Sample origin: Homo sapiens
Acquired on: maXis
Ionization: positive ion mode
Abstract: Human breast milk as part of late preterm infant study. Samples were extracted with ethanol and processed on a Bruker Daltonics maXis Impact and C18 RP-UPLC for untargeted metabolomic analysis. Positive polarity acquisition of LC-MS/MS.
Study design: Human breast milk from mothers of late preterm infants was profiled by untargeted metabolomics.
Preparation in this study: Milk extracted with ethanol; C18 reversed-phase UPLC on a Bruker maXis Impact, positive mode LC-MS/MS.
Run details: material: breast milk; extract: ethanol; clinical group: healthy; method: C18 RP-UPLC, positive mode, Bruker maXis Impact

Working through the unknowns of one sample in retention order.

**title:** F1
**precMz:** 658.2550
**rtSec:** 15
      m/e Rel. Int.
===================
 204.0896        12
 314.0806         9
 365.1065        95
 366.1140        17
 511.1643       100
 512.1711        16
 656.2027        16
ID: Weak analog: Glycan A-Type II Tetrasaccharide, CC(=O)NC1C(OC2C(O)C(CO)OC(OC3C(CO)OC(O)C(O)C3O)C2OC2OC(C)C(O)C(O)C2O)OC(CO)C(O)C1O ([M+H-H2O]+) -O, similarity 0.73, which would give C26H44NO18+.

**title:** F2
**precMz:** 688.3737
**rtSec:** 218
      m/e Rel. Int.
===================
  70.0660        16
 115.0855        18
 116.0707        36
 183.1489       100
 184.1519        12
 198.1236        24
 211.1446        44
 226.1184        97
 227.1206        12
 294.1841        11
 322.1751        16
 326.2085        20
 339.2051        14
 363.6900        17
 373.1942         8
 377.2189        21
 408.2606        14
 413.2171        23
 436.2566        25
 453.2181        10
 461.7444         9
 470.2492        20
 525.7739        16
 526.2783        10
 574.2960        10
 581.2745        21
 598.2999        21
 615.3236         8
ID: Small ions: 116.0707 C5H10NO2+, 70.0660 C4H8N+.

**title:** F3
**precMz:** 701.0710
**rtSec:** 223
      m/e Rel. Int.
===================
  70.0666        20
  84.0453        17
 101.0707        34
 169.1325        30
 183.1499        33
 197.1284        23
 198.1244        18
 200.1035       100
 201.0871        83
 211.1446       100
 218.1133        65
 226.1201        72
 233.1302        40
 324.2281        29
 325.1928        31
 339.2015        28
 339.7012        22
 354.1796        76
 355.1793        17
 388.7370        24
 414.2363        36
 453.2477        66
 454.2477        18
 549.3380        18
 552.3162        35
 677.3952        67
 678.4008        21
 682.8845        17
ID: Small ions: 101.0707 C4H9N2O+, 84.0453 C4H6NO+.

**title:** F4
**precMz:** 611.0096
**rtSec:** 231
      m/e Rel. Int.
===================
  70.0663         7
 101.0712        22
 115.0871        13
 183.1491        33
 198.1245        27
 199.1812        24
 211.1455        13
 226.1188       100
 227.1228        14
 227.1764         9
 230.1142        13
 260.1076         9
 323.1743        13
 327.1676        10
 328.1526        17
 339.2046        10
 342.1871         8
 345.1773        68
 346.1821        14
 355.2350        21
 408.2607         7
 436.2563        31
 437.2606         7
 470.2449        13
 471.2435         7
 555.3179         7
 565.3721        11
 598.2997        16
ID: Small ions: 115.0871 C5H11N2O+, 101.0712 C4H9N2O+.

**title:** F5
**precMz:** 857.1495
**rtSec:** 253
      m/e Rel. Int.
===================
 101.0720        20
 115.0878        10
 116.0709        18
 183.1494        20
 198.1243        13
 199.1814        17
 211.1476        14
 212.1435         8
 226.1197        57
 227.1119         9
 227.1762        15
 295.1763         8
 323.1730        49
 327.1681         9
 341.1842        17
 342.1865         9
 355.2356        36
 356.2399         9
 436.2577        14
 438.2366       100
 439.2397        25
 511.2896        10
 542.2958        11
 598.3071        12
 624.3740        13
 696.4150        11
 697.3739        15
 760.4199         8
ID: Small ions: 116.0709 C5H10NO2+, 101.0720 C4H9N2O+.

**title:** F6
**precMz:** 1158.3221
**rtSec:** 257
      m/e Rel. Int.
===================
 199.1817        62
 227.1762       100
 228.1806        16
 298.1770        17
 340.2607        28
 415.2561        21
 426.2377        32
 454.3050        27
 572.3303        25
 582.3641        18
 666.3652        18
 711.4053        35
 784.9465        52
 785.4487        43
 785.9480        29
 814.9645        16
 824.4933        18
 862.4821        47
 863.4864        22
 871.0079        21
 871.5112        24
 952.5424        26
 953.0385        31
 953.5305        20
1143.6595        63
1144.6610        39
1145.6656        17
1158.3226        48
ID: No confident match or formula.

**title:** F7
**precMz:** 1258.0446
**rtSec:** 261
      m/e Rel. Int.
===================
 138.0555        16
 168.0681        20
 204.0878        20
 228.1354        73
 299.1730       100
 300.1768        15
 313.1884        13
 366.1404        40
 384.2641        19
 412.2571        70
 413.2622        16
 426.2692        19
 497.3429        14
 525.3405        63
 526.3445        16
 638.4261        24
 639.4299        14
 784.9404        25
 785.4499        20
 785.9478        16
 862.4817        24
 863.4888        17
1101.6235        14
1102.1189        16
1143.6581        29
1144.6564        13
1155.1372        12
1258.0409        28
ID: Small ions: 138.0555 C7H8NO2+.

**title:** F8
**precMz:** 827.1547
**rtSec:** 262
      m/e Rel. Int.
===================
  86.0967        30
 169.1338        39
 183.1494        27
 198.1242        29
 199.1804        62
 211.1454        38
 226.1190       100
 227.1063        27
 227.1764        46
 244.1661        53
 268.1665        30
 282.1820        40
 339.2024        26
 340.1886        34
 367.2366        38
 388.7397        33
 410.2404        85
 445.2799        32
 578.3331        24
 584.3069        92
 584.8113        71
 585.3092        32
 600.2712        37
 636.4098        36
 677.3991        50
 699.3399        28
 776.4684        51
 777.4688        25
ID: Small ions: 86.0967 C5H12N+.

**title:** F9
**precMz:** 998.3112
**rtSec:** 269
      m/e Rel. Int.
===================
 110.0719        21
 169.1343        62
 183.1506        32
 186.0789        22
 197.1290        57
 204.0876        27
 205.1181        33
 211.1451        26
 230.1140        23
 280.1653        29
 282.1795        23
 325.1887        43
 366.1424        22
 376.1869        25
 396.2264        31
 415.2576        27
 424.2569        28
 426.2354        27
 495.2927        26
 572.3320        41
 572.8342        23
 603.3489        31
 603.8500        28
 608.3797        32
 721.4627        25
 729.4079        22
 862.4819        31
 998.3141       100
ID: Small ions: 169.1343 C9H17N2O+.

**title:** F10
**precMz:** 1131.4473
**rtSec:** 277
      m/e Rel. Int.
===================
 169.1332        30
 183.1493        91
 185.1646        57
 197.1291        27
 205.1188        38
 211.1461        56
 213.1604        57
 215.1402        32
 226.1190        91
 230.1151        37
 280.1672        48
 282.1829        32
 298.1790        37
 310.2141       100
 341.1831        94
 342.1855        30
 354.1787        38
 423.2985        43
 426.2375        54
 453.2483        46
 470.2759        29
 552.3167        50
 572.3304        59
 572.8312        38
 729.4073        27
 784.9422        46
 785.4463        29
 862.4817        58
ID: Not annotated.

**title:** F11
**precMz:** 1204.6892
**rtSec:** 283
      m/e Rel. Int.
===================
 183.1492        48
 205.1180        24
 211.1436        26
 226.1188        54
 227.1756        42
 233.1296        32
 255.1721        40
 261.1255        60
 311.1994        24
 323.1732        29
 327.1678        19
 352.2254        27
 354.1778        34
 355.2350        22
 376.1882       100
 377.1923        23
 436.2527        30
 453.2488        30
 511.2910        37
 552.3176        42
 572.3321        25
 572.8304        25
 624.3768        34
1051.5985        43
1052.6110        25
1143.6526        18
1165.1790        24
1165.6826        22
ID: Not annotated.

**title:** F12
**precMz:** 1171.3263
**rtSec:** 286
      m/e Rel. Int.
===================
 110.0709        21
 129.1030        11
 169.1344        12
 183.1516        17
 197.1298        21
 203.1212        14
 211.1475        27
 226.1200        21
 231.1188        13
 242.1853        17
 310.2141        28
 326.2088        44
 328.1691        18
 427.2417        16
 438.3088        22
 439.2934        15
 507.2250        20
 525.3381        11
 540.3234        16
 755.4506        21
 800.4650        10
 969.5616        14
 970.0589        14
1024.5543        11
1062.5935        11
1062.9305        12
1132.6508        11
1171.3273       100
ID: Small ions: 169.1344 C9H17N2O+, 129.1030 C6H13N2O+, 110.0709 C5H8N3+.

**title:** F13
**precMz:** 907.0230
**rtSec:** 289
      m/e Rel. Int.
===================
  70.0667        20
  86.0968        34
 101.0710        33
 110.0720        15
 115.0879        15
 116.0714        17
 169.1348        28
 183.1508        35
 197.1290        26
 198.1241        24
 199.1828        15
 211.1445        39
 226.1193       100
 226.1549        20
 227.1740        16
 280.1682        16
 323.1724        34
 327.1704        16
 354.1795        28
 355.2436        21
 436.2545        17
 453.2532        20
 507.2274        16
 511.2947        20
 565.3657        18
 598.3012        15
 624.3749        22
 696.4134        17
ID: Small ions: 169.1348 C9H17N2O+, 116.0714 C5H10NO2+, 101.0710 C4H9N2O+, 86.0968 C5H12N+.

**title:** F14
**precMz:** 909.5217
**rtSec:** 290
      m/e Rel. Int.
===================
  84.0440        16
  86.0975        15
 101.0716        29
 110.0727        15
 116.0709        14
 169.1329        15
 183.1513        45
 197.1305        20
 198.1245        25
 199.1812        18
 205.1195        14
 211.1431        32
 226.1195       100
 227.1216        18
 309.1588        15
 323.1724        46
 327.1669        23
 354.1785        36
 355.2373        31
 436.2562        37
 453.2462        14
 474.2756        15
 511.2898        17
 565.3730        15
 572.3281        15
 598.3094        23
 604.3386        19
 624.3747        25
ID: Small ions: 116.0709 C5H10NO2+, 101.0716 C4H9N2O+, 86.0975 C5H12N+, 84.0440 C4H6NO+.

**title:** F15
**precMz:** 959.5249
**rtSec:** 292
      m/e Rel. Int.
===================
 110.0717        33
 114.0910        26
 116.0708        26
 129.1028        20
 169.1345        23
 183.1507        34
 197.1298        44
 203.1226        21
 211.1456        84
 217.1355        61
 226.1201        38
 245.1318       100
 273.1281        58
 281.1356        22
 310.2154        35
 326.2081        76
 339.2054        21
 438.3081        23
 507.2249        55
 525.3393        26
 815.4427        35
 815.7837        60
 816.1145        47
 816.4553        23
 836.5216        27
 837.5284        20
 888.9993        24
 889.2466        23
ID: Small ions: 169.1345 C9H17N2O+, 129.1028 C6H13N2O+, 116.0708 C5H10NO2+.

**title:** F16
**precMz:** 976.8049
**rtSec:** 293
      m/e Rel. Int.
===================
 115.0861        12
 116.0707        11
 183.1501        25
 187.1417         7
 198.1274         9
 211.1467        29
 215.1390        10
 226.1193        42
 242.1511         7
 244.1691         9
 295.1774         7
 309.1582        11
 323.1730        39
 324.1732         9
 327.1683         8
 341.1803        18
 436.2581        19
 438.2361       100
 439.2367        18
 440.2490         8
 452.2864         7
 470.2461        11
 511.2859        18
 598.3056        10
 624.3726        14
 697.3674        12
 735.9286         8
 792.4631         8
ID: Small ions: 116.0707 C5H10NO2+, 115.0861 C5H11N2O+.

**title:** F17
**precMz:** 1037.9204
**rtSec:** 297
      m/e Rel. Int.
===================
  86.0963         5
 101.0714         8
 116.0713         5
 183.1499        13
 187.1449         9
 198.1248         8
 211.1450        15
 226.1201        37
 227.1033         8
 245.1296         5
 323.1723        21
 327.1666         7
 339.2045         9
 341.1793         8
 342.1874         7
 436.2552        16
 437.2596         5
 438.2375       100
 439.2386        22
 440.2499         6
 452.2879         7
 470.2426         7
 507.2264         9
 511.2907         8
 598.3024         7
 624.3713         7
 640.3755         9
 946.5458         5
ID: Small ions: 116.0713 C5H10NO2+, 101.0714 C4H9N2O+, 86.0963 C5H12N+.

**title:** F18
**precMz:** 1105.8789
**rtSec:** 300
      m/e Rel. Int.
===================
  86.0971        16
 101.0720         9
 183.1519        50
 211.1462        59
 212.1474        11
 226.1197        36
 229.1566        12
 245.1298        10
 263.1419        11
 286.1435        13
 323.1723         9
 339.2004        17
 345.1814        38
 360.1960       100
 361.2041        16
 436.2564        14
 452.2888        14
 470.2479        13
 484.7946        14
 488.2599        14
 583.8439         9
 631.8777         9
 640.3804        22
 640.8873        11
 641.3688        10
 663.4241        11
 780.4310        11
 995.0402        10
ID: Small ions: 101.0720 C4H9N2O+, 86.0971 C5H12N+.

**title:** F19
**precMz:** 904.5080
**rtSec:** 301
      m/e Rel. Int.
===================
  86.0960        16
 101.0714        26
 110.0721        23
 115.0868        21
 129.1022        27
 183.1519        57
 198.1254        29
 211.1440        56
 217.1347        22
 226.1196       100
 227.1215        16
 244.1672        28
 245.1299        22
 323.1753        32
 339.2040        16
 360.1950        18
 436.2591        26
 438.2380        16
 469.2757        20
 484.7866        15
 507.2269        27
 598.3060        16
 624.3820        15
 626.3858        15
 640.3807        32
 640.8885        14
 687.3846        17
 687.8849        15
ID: Small ions: 115.0868 C5H11N2O+, 101.0714 C4H9N2O+, 86.0960 C5H12N+.
